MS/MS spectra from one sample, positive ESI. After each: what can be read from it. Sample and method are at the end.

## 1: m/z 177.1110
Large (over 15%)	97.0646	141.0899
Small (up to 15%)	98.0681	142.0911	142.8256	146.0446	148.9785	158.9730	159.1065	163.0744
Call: C8H17O4+; most likely C8H16O4 as [M+H]+. No structure assigned. A better scan would help confirm this. (p = 0.89). It comes off at 1.0 min.
Peak formulas, by exact mass: 97.0646: C6H9O+ (loss of C2H8O3); 141.0899: C8H13O2+ (loss of 2 H2O)

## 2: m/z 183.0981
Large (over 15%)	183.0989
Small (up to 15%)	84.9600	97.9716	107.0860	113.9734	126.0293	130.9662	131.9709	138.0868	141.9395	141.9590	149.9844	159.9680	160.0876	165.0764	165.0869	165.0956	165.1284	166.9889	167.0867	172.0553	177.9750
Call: Likely inorganic or metal-containing ion. A better scan would help confirm this. (p = 0.78). It comes off at 1.3 min.

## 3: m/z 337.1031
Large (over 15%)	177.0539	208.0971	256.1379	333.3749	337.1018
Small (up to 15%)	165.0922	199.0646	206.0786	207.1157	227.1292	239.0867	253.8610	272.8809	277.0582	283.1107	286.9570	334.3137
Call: Ion formula C18H18NaO5+; adduct and structure open. Another ion of the same compound would help confirm this. It comes off at 1.4 min.

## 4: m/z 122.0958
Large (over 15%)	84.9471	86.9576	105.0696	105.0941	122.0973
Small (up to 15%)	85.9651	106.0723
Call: Ion formula C8H12N+; adduct and structure open. A better scan would help confirm this. (p = 0.98). It comes off at 0.9 min.
Peak formulas, by exact mass: 105.0696: C8H9+ (loss of NH3); 122.0973: C8H12N+ precursor

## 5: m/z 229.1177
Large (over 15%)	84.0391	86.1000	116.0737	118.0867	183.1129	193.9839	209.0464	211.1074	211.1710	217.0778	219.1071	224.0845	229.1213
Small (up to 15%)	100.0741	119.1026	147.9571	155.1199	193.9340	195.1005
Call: C10H17N2O4+; most likely C10H16N2O4 as [M+H]+. No structure assigned. It comes off at 1.4 min.

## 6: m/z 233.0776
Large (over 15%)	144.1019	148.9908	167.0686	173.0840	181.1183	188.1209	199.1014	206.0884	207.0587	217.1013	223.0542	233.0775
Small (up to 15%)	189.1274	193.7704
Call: Ion formula probably C11H14NaO4+. Another ion of the same compound would help confirm this. Much of the strong signal is not assigned to this ion. It comes off at 0.9 min.

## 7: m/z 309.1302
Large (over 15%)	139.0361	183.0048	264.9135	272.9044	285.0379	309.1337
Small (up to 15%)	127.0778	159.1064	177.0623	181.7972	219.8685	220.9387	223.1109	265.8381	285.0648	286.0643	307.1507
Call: Ion formula C14H22NaO6+; adduct and structure open. Another ion of the same compound would help confirm this. Much of the strong signal is not assigned to this ion. It comes off at 0.9 min.

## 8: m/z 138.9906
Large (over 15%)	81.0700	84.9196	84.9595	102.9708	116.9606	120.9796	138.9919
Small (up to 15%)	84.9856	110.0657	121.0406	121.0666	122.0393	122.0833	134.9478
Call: Likely inorganic or metal-containing ion. (p = 0.80). It comes off at 0.9 min.

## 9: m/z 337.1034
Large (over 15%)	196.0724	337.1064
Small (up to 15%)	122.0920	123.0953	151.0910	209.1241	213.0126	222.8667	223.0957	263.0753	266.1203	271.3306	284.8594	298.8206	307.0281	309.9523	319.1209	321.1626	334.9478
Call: Ion formula probably C18H18NaO5+. Another ion of the same compound would help confirm this. It comes off at 0.9 min.

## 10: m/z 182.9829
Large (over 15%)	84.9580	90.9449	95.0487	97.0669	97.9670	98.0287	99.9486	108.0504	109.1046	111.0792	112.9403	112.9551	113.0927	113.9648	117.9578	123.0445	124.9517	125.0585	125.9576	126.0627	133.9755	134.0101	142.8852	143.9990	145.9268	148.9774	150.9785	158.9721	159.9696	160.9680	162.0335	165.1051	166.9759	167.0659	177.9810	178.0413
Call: Likely inorganic or metal-containing ion. A better scan would help confirm this. (p = 0.73). It comes off at 1.1 min.

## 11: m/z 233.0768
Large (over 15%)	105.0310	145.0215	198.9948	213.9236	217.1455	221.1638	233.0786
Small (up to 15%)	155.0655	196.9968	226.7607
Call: Ion formula C11H14NaO4+; adduct and structure open. Another ion of the same compound would help confirm this. It comes off at 1.5 min.

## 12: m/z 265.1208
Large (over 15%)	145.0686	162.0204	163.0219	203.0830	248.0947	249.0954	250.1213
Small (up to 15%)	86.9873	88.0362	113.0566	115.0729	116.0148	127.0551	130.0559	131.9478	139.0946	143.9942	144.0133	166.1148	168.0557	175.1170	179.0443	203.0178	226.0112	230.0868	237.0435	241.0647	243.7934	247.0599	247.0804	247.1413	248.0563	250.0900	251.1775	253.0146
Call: Neutral losses: NH3 to 248.0947. Ranked ion formulas (unconfirmed): C10H21N2O4S+, score 0.24. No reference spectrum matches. It comes off at 1.0 min.

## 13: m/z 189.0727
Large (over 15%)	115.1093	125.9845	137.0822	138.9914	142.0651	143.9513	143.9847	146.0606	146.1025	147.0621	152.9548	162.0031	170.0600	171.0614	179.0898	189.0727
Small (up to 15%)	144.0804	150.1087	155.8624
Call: Ion formula probably C11H10NO2+. The selected precursor is its M+1 isotope peak. It comes off at 1.3 min.

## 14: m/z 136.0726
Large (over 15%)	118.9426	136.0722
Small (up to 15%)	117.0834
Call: Ion formula probably C6H11NNaO+. A better scan would help confirm this. It comes off at 1.4 min.

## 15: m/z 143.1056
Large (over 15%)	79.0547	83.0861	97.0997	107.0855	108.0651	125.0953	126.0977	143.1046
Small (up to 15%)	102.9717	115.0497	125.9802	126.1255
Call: Neutral losses: H2O to 125.0953, 2 H2O to 107.0855, CH2O2 to 97.0997. Fragments with one fitting formula: 97.0997 C7H13+, 83.0861 C6H11+. Formula: undetermined. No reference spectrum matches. It comes off at 1.3 min.

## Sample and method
Source: Homo sapiens
Mass spectrometer: maXis
Material: skin swab, armpit
Clinical group: healthy
Method: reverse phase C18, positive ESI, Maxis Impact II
Time: Week 5
Project: Lululemon clothes study
